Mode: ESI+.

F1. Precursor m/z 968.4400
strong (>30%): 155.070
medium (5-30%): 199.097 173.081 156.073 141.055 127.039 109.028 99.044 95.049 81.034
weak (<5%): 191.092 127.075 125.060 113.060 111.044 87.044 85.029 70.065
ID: Fragments with one fitting formula: 173.081 C8H13O4+, 155.070 C8H11O3+, 141.055 C7H9O3+, 127.039 C6H7O3+, 109.028 C6H5O2+, 99.044 C5H7O2+, 95.049 C6H7O+, 81.034 C5H5O+. tR 5.0 min.

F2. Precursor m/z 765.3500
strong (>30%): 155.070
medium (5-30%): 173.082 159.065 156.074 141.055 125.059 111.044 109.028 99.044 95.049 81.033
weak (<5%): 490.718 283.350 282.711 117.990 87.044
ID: Fragments with one fitting formula: 155.070 C8H11O3+, 141.055 C7H9O3+, 111.044 C6H7O2+, 109.028 C6H5O2+, 99.044 C5H7O2+, 81.033 C5H5O+. tR 5.1 min.

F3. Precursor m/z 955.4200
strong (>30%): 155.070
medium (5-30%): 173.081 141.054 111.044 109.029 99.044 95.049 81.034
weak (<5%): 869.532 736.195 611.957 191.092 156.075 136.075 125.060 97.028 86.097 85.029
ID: Fragments with one fitting formula: 155.070 C8H11O3+, 141.054 C7H9O3+, 111.044 C6H7O2+, 109.029 C6H5O2+, 99.044 C5H7O2+, 95.049 C6H7O+, 81.034 C5H5O+. tR 5.1 min.

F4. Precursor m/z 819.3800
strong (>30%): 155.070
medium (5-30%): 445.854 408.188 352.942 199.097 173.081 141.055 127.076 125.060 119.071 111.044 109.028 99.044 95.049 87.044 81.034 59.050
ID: Fragments with one fitting formula: 155.070 C8H11O3+, 141.055 C7H9O3+, 127.076 C7H11O2+, 125.060 C7H9O2+, 119.071 C5H11O3+, 111.044 C6H7O2+, 109.028 C6H5O2+, 99.044 C5H7O2+, 95.049 C6H7O+, 87.044 C4H7O2+, 81.034 C5H5O+. tR 5.2 min.

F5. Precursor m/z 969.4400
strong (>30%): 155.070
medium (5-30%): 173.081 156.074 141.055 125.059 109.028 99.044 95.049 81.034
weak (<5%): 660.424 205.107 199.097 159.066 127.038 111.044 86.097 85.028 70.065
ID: Fragments with one fitting formula: 173.081 C8H13O4+, 155.070 C8H11O3+, 141.055 C7H9O3+, 125.059 C7H9O2+, 109.028 C6H5O2+, 99.044 C5H7O2+, 95.049 C6H7O+, 81.034 C5H5O+. tR 5.2 min.

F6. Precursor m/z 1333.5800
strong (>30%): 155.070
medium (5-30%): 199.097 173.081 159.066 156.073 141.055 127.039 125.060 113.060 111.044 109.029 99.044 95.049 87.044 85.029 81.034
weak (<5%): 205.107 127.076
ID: Fragments with one fitting formula: 155.070 C8H11O3+, 141.055 C7H9O3+, 127.039 C6H7O3+, 125.060 C7H9O2+, 113.060 C6H9O2+, 111.044 C6H7O2+, 109.029 C6H5O2+, 99.044 C5H7O2+, 95.049 C6H7O+, 87.044 C4H7O2+, 85.029 C4H5O2+, 81.034 C5H5O+. tR 5.3 min.

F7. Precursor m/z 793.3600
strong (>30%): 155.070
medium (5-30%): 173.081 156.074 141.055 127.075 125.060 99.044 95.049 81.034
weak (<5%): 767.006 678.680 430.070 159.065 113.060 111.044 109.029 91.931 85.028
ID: Fragments with one fitting formula: 173.081 C8H13O4+, 155.070 C8H11O3+, 141.055 C7H9O3+, 127.075 C7H11O2+, 125.060 C7H9O2+, 99.044 C5H7O2+, 95.049 C6H7O+, 81.034 C5H5O+. tR 5.3 min.

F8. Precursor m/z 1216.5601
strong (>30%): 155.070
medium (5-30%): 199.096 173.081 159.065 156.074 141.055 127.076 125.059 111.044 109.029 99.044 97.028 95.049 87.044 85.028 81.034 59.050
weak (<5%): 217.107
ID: Fragments with one fitting formula: 159.065 C7H11O4+, 155.070 C8H11O3+, 141.055 C7H9O3+, 127.076 C7H11O2+, 125.059 C7H9O2+, 111.044 C6H7O2+, 109.029 C6H5O2+, 99.044 C5H7O2+, 97.028 C5H5O2+, 95.049 C6H7O+, 87.044 C4H7O2+, 85.028 C4H5O2+, 81.034 C5H5O+, 59.050 C3H7O+. tR 5.3 min.

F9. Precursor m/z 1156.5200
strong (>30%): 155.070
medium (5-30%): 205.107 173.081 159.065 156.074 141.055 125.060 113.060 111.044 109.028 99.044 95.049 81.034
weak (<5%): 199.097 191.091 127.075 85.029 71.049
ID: Fragments with one fitting formula: 173.081 C8H13O4+, 159.065 C7H11O4+, 155.070 C8H11O3+, 141.055 C7H9O3+, 125.060 C7H9O2+, 113.060 C6H9O2+, 111.044 C6H7O2+, 109.028 C6H5O2+, 99.044 C5H7O2+, 95.049 C6H7O+, 81.034 C5H5O+. tR 5.3 min.

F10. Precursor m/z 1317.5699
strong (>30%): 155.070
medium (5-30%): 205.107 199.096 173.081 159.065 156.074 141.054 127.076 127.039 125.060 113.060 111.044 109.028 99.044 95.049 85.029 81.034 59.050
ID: Fragments with one fitting formula: 155.070 C8H11O3+, 141.054 C7H9O3+, 127.076 C7H11O2+, 127.039 C6H7O3+, 125.060 C7H9O2+, 113.060 C6H9O2+, 111.044 C6H7O2+, 109.028 C6H5O2+, 99.044 C5H7O2+, 95.049 C6H7O+, 85.029 C4H5O2+, 81.034 C5H5O+, 59.050 C3H7O+. tR 5.3 min.

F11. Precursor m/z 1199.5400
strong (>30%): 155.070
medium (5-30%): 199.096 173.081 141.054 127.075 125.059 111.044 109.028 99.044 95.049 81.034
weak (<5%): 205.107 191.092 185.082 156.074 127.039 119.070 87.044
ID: Fragments with one fitting formula: 155.070 C8H11O3+, 141.054 C7H9O3+, 127.075 C7H11O2+, 125.059 C7H9O2+, 111.044 C6H7O2+, 109.028 C6H5O2+, 99.044 C5H7O2+, 95.049 C6H7O+, 81.034 C5H5O+. tR 5.3 min.

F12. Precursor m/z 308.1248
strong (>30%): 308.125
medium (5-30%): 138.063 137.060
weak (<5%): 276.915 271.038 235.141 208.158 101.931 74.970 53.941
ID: Composition C17H19NNaO3+; not identified further. This ion alone may not settle the call. tR 5.3 min.

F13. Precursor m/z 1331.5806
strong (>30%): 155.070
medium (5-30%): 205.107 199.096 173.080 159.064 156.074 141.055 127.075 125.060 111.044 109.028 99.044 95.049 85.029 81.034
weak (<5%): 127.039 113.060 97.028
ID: Fragments with one fitting formula: 155.070 C8H11O3+, 141.055 C7H9O3+, 127.075 C7H11O2+, 125.060 C7H9O2+, 111.044 C6H7O2+, 109.028 C6H5O2+, 99.044 C5H7O2+, 95.049 C6H7O+, 85.029 C4H5O2+, 81.034 C5H5O+. tR 5.5 min.

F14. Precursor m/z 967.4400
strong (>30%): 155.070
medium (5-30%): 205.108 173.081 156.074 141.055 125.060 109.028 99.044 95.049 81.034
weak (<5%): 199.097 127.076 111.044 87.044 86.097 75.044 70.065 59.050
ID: Fragments with one fitting formula: 155.070 C8H11O3+, 141.055 C7H9O3+, 125.060 C7H9O2+, 109.028 C6H5O2+, 99.044 C5H7O2+, 95.049 C6H7O+, 81.034 C5H5O+. tR 5.5 min.

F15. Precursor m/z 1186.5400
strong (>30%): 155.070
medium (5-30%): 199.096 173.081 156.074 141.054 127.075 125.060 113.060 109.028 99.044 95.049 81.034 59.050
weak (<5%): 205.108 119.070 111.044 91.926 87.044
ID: Fragments with one fitting formula: 155.070 C8H11O3+, 141.054 C7H9O3+, 127.075 C7H11O2+, 125.060 C7H9O2+, 113.060 C6H9O2+, 109.028 C6H5O2+, 99.044 C5H7O2+, 95.049 C6H7O+, 81.034 C5H5O+, 59.050 C3H7O+. tR 5.6 min.

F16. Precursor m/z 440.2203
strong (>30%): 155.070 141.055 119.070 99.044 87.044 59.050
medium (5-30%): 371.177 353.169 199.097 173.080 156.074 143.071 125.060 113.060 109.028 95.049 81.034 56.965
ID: Ion formula probably C19H35O11+. What was isolated is the M+1 isotope of that ion. Confidence 0.64. tR 5.7 min.

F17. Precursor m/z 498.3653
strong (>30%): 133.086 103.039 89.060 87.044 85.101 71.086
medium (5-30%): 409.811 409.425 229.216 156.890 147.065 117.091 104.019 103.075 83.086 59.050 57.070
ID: [M+NH4]+ of C24H48O9; a weak lead is CCCCCCCCCCOCCOCCOCCOCCOCCOCCOCC(=O)O or something close to it. Likely class: Carboxylic acids and derivatives. Confidence 0.60. tR 6.0 min.
Peak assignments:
- m/z 229.216 C14H29O2+
- m/z 147.065 C6H11O4+
- m/z 133.086 C6H13O3+
- m/z 117.091 C6H13O2+
- m/z 103.075 C5H11O2+
- m/z 103.039 C4H7O3+
- m/z 89.060 C4H9O2+
- m/z 87.044 C4H7O2+
- m/z 85.101 C6H13+
- m/z 83.086 C6H11+
- m/z 71.086 C5H11+
- m/z 59.050 C3H7O+
- m/z 57.070 C4H9+
Structure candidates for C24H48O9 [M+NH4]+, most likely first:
- CCCCCCCCCCOCCOCCOCCOCCOCCOCCOCC(=O)O, p=0.60
- other, p=0.40

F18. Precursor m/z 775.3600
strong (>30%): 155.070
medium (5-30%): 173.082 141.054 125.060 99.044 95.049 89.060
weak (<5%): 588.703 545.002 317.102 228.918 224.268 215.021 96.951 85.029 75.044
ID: Fragments with one fitting formula: 155.070 C8H11O3+, 141.054 C7H9O3+, 125.060 C7H9O2+, 99.044 C5H7O2+, 95.049 C6H7O+, 89.060 C4H9O2+. tR 6.0 min.

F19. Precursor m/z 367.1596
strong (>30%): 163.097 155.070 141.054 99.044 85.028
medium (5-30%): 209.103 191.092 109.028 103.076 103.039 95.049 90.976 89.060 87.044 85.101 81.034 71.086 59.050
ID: Ion formula probably C15H27O10+. Confidence 0.88. tR 6.1 min.
Peak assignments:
- m/z 191.092 C8H15O5+
- m/z 163.097 C7H15O4+
- m/z 155.070 C8H11O3+
- m/z 141.054 C7H9O3+
- m/z 109.028 C6H5O2+
- m/z 103.076 C5H11O2+
- m/z 103.039 C4H7O3+
- m/z 99.044 C5H7O2+
- m/z 95.049 C6H7O+
- m/z 89.060 C4H9O2+
- m/z 87.044 C4H7O2+
- m/z 85.101 C6H13+
- m/z 85.028 C4H5O2+
- m/z 81.034 C5H5O+
- m/z 71.086 C5H11+
- m/z 59.050 C3H7O+

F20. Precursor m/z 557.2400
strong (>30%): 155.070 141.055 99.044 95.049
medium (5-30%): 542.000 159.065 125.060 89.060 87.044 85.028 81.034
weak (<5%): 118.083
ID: Candidate ion formulas, none certain: C30H37O10+, score 0.22. Fragments with one fitting formula: 159.065 C7H11O4+, 155.070 C8H11O3+, 141.055 C7H9O3+, 125.060 C7H9O2+, 99.044 C5H7O2+, 95.049 C6H7O+, 89.060 C4H9O2+, 87.044 C4H7O2+, 85.028 C4H5O2+, 81.034 C5H5O+. tR 6.1 min.

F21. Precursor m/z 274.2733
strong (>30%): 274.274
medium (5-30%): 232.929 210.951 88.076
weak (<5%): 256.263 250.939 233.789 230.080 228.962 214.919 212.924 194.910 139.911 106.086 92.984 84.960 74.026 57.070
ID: Ion formula probably C16H36NO2+. tR 6.1 min.

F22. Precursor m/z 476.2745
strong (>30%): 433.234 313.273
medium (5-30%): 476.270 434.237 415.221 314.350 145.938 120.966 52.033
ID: Tentatively the lipid LPE 16:0 (C21H44NO7P, [M+Na]+). Confidence 0.60. tR 6.2 min.
Peak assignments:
- m/z 476.270 C21H44NNaO7P+ precursor
- m/z 433.234 C19H39NaO7P+
- m/z 415.221 C19H37NaO6P+
- m/z 313.273 C19H37O3+

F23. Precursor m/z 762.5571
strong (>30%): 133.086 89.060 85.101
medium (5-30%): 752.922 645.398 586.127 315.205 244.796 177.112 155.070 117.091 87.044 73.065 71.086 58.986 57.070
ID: Likely formula C37H76O14 ([M+NH4]+, ion C37H80NO14+). Confidence 0.85. tR 6.2 min.
Peak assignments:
- m/z 177.112 C8H17O4+
- m/z 155.070 C8H11O3+
- m/z 133.086 C6H13O3+
- m/z 117.091 C6H13O2+
- m/z 89.060 C4H9O2+
- m/z 87.044 C4H7O2+
- m/z 85.101 C6H13+
- m/z 73.065 C4H9O+
- m/z 71.086 C5H11+
- m/z 57.070 C4H9+
Structure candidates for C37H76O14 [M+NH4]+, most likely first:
- CCCCCCCCCCCOCCOCCOCCOCCOCCOCCOCCOCCOCCOCCOCCOCCOCCO, p=0.48
- other, p=0.52

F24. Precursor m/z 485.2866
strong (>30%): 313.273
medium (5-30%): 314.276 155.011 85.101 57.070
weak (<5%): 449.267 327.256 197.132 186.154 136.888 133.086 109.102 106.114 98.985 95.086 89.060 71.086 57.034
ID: Tentatively the lipid LPG 16:0 (C22H45O9P, [M+H]+). Confidence 0.65. tR 6.5 min.
Peak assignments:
- m/z 313.273 C19H37O3+
- m/z 155.011 C3H8O5P+
- m/z 98.985 H4O4P+
- m/z 85.101 C6H13+
- m/z 71.086 C5H11+
- m/z 57.070 C4H9+

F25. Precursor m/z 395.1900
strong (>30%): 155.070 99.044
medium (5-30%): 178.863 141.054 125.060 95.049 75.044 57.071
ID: Likely formula C17H30O10 ([M+H]+, ion C17H31O10+). Confidence 0.77. tR 6.8 min.
Peak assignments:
- m/z 155.070 C8H11O3+
- m/z 141.054 C7H9O3+
- m/z 125.060 C7H9O2+
- m/z 99.044 C5H7O2+
- m/z 95.049 C6H7O+
- m/z 75.044 C3H7O2+
- m/z 57.071 C4H9+
Structure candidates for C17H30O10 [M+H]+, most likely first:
- COCC1OC(OC2C3COC(O3)C(OC)C2OC)C(OC)C(OC)C1O (in silico), p=0.10
- COCC1OC(OC2C3COC(O3)C(O)C2OC)C(OC)C(OC)C1OC (in silico), p=0.03
- COCC1OC(OC2C=C(OC)C(O)OC2CO)C(OC)C(OC)C1OC, p=0.03
- COCC1OC(OC2C3COC(O3)C(OC)C2OC)C(O)C(OC)C1OC (in silico), p=0.03
- other, p=0.81

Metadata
Organism: Homo sapiens
Mass spectrometer: Q Exactive
Sample: time: waking; material: saliva; extract: 80% methanol
Data set: SEED - Saliva Dataset
